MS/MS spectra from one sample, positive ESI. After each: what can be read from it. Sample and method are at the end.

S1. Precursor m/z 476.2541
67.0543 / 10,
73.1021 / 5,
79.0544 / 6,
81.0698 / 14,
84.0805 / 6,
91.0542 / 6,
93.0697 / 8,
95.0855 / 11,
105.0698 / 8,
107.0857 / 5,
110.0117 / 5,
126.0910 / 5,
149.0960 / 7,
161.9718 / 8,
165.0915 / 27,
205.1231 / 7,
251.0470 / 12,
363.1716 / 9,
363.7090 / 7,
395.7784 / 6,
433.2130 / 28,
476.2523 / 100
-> Ion formula probably C21H44KNO6P+. Another ion of the same compound would help confirm this. Confidence 0.52. Observed at 7.8 min.

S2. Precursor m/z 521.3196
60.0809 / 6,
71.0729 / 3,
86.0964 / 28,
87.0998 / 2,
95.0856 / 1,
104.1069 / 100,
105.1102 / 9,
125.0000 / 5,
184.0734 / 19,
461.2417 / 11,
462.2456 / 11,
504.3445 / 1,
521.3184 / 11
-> Precursor loses C3H9N to 462.2456. Small ions: 104.1069 C5H14NO+, 86.0964 C5H12N+, 60.0809 C3H10N+. No confident formula. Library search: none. Observed at 7.8 min.

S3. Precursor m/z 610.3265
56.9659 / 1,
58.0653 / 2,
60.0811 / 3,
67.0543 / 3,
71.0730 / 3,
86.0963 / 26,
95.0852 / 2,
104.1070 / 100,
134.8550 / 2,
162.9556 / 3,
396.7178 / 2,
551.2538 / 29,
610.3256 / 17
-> Precursor loses C3H9N to 551.2538. Main product ions: 551.2538 C27H45KO7P+, 104.1070 C5H14NO+. Likely the lipid LPC 22:4 (C30H54NO7P, [M+K]+). Confidence 0.77. Observed at 7.8 min.

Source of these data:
Organism or sample type: Mus musculus
Acquired on: Q Exactive
Study: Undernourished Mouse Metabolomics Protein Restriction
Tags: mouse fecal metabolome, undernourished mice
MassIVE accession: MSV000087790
